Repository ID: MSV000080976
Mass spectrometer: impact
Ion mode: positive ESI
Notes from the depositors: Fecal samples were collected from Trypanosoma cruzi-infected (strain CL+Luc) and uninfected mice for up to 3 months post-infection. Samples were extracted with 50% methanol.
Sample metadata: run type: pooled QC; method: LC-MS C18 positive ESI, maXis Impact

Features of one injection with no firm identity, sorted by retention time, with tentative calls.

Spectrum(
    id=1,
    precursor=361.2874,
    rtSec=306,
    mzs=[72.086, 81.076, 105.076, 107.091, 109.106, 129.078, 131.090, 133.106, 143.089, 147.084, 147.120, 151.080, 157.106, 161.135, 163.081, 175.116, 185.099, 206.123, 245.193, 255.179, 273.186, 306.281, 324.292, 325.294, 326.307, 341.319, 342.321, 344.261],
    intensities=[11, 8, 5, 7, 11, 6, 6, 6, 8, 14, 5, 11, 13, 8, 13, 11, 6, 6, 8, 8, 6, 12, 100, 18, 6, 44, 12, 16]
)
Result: Composition C22H37N2O2+; not identified further. This scan alone may not settle the call. Some main peaks are unassigned, so the spectrum may be mixed.

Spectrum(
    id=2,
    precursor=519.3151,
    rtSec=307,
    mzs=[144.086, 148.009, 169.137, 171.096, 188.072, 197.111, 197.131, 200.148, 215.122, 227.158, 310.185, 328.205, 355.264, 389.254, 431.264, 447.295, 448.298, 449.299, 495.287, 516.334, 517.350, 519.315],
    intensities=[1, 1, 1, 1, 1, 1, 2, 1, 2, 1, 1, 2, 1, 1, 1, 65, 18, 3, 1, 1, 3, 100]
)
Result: Best ion formula, uncertain: C24H48NaO10+. Another ion of the same compound would help confirm this. (p = 0.71)

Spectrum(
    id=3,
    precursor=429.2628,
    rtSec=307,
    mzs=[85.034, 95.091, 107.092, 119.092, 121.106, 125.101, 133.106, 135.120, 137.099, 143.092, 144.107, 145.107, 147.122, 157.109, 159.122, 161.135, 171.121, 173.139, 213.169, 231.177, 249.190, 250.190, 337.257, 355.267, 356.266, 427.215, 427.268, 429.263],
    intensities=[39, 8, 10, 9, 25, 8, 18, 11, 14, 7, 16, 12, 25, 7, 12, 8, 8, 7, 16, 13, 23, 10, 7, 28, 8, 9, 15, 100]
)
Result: Composition C24H38NaO5+; not identified further. This scan alone may not settle the call.

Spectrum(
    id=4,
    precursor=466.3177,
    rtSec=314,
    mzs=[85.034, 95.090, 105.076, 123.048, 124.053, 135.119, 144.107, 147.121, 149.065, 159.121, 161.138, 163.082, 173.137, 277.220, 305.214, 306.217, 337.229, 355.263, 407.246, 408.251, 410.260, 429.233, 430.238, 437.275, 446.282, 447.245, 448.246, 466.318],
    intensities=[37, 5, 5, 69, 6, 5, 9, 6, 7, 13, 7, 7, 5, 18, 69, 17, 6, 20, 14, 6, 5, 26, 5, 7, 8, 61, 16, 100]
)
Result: Composition C26H44NO6+; not identified further.

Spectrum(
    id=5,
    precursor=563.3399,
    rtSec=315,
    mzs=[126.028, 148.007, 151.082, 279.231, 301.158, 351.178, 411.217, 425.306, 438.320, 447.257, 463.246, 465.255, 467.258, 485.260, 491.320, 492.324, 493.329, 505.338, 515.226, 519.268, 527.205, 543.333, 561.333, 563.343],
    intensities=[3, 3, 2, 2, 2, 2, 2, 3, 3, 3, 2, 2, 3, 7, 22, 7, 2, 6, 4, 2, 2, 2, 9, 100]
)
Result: Best ion formula, uncertain: C27H51N2O8S+. This scan alone may not settle the call. (p = 0.53).
Chance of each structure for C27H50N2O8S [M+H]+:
  C[N+](C)(C)CC(CC(=O)[O-])OC(=O)CCCCCCCC=CCCCCCCCC(=O)NCCS(=O)(=O)O (in silico), p=0.10
  not listed, p=0.90
Annotated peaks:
  563.343 C27H51N2O8S+ precursor
  505.338 C25H49N2O6S+ (loss of C2H2O2)
  491.320 C24H47N2O6S+ (loss of C3H4O2)
  485.260 C25H41O7S+ (loss of C2H10N2O)
  465.255 C22H41O8S+ (loss of C5H10N2)
  463.246 C21H39N2O7S+ (loss of C6H12O)
  411.217 C17H35N2O7S+ (loss of C10H16O)
  351.178 C14H27N2O8+
  279.231 C13H31N2O4+
  148.007 C4H6NO3S+

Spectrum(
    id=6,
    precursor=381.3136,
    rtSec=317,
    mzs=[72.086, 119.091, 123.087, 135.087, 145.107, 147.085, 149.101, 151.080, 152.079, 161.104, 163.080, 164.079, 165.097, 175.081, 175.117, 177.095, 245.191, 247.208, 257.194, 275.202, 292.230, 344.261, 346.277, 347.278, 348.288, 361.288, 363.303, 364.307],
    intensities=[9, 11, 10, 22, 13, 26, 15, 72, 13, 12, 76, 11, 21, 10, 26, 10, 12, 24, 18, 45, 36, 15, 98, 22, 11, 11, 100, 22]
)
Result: Best ion formula, uncertain: C22H41N2O3+. This scan alone may not settle the call. Some main peaks are unassigned, so the spectrum may be mixed.

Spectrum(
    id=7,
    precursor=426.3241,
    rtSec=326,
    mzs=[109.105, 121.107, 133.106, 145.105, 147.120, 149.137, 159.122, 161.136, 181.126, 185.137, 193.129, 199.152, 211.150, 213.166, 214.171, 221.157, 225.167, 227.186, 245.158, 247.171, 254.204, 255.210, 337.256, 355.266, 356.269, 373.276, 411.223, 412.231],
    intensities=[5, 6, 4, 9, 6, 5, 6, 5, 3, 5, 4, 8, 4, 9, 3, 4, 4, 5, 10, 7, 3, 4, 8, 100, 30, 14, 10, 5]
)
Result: [M+NH4]+ of C24H40O5; probably cholic acid, CC(CCC(=O)O)C1CCC2C3C(O)CC4CC(O)CCC4(C)C3CC(O)C12C or a near isomer. This scan alone may not settle the call. (p = 0.71).
Chance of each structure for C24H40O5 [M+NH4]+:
  cholic acid, CC(CCC(=O)O)C1CCC2C3C(O)CC4CC(O)CCC4(C)C3CC(O)C12C, p=0.09
  1,3,12-Trihydroxycholan-24-oic acid, CC(CCC(=O)O)C1CCC2C3CCC4CC(O)CC(O)C4(C)C3CC(O)C12C, p=0.05
  CC(CCC(=O)O)C1CC(O)C2C3CCC4CC(O)CCC4(C)C3C(O)CC12C, p=0.03
  not listed, p=0.83
Annotated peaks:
  373.276 C24H37O3+ (loss of 2 H2O + NH3)
  355.266 C24H35O2+ (loss of H9NO3)
  337.256 C24H33O+ (loss of H11NO4)
  213.166 C16H21+

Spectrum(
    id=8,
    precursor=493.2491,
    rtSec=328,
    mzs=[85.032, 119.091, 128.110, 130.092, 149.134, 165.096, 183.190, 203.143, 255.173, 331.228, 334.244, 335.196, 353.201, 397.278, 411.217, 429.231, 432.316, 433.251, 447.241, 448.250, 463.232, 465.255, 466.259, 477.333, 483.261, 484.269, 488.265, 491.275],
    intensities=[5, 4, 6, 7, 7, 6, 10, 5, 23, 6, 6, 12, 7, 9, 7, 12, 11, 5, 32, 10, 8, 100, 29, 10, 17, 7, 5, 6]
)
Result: Losses from the precursor: CO to 465.255, CH2O2 to 447.241, CH2O2 + H2O to 429.231. Low-mass fragments fit 149.134 C11H17+. Formula: undetermined. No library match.

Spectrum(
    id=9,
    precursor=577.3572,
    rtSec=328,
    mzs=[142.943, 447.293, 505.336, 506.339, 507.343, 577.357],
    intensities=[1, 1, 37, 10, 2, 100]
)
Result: Ion C27H54NaO11+, likely [M+Na]+ of C27H54O11; structure open. Another ion of the same compound would help confirm this. (p = 0.87)

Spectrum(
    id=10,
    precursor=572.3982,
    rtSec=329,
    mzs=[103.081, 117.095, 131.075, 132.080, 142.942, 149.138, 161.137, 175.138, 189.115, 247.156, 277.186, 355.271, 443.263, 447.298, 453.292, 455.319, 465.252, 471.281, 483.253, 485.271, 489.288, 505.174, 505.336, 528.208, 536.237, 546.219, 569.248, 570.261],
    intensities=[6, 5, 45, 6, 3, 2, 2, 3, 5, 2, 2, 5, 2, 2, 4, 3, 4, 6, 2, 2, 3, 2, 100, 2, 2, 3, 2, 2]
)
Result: Best ion formula, uncertain: C27H58NO11+. This scan alone may not settle the call. (p = 0.68).
Annotated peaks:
  505.336 C26H49O9+ (loss of CH9NO2)
  471.281 C21H43O11+ (loss of C6H15N)
  189.115 C9H17O4+

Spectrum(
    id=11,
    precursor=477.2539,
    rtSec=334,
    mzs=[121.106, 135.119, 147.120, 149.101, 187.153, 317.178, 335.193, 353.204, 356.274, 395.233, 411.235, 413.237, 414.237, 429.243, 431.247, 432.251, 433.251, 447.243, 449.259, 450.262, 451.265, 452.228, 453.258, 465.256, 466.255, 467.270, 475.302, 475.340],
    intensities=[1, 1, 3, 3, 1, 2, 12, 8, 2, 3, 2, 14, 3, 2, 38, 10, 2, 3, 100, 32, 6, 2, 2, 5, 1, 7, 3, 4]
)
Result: Losses from the precursor: CO to 449.259, CH2O2 to 431.247, CH2O2 + H2O to 413.237. Formula: undetermined. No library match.

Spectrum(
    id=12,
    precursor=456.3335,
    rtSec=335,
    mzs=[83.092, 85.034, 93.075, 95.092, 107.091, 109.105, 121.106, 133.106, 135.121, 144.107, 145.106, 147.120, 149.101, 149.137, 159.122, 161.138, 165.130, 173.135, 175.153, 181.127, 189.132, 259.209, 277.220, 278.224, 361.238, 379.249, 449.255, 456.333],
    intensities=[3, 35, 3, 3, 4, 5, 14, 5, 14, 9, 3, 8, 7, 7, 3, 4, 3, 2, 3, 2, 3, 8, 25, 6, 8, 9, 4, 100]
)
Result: Best ion formula, uncertain: C25H46NO6+.

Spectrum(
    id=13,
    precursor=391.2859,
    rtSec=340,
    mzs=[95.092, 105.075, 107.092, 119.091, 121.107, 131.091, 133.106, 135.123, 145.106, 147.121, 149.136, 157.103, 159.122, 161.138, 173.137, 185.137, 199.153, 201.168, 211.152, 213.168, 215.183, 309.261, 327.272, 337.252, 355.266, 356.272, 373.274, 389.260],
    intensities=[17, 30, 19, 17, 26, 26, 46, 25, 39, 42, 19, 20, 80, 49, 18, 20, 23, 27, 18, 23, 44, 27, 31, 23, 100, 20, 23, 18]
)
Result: Composition C24H39O4+; not identified further. This scan alone may not settle the call. Some main peaks are unassigned, so the spectrum may be mixed.

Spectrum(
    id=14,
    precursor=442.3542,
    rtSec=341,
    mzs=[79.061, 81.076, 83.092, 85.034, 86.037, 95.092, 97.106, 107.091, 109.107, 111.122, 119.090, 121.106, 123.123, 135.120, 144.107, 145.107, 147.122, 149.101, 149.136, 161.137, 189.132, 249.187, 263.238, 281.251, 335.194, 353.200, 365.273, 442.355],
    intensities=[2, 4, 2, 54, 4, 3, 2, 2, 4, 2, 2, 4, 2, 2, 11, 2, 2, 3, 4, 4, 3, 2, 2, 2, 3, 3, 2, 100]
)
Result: Best ion formula, uncertain: C25H48NO5+.

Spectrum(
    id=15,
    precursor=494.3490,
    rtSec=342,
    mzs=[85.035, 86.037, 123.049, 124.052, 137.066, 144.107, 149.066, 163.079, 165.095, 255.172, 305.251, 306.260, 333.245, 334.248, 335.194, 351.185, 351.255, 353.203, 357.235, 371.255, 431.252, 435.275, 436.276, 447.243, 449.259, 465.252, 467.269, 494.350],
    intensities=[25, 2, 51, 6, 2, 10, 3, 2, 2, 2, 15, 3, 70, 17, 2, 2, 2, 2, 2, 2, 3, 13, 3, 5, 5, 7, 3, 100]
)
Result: Best ion formula, uncertain: C28H48NO6+. This scan alone may not settle the call.
